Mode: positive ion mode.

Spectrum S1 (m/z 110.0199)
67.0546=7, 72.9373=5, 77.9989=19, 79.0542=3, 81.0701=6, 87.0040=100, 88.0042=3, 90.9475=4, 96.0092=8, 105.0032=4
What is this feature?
No formula scored well. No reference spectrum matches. Retention time: 4.8 min.

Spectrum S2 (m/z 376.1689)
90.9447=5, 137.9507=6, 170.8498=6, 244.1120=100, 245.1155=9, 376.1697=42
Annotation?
Tentative formulas, best first: C19H26N3O3S+ (65% of fragment height). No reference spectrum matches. Retention time: 4.6 min.

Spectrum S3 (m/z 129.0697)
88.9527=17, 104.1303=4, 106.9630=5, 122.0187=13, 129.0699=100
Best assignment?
Ion formula probably C10H9+. Retention time: 4.5 min.

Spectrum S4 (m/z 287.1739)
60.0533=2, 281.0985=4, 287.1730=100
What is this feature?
Ion formula probably C15H24N2NaO2+. Another ion of the same compound would help confirm this. Retention time: 4.6 min.

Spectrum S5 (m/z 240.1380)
79.0544=7 (C6H7+), 90.0913=7 (C4H12NO+), 91.0541=100 (C7H7+), 95.0855=11 (C7H11+), 105.0334=97 (C7H5O+), 119.0853=27 (C9H11+), 122.0600=48 (C7H8NO+), 197.0963=10 (C14H13O+), 198.0988=6, 240.1364=23 (precursor)
What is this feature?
[M+H]+ of C16H17NO; best candidate, uncertain: N-[(2R)-1-phenylpropan-2-yl]benzamide, CC(Cc1ccccc1)NC(=O)c1ccccc1. Likely class: Benzene and substituted derivatives. Retention time: 4.9 min.
Chance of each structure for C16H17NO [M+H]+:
- N-[(2R)-1-phenylpropan-2-yl]benzamide, CC(Cc1ccccc1)NC(=O)c1ccccc1 (0.69)
- other (0.31)

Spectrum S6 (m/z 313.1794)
81.0698=3, 131.0844=3, 157.1006=8 (C12H13+), 159.0804=99 (C11H11O+), 160.0836=3, 185.0952=8 (C13H13O+), 211.1115=4, 267.1734=9 (C19H23O+), 291.0596=6, 313.1785=100 (precursor)
What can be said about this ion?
C20H25O3+; most likely C20H24O3 as [M+H]+. No structure assigned. Likely class: Prenol lipids. Retention time: 4.6 min.
Chance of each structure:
- C=C(C)c1ccc2c(c1)C(=O)CC1C(C)(C(=O)O)CCCC21C as [M+H]+ (in silico) (0.09)
- 15-Hydroxy-7-oxodehydroabietic acid, CC(C)(O)c1ccc2c(c1)C(=O)CC1C(C)(C(=O)O)CCCC21C as [M+H-H2O]+ (0.08)
- other (0.83)

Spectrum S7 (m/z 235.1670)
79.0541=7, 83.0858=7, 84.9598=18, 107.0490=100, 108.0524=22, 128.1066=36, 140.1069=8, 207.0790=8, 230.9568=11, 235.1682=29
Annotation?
Fragments with one fitting formula: 83.0858 C6H11+. No formula scored well. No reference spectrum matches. Retention time: 4.6 min.

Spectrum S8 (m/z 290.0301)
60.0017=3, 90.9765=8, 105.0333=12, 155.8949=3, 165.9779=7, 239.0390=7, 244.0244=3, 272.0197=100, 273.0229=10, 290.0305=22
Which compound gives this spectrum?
Mass differences fit H2O to 272.0197. Tentative formulas, best first: C14H12NO2S2+ (57% of fragment height). The first would be C14H11NO2S2 as [M+H]+. Under C14H12NO2S2+: fragments: 272.0197 C14H10NOS2+, 165.9779 C7H4NS2+, 105.0333 C7H5O+. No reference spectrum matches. Retention time: 4.6 min.

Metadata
Source: Marinobacter
Acquired on: Q Exactive
Study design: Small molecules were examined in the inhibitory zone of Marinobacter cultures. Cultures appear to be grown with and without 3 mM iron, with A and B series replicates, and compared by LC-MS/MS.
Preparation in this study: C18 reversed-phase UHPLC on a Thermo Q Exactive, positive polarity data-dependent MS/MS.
Project: Bacterial inhibitory zone exp 20190118
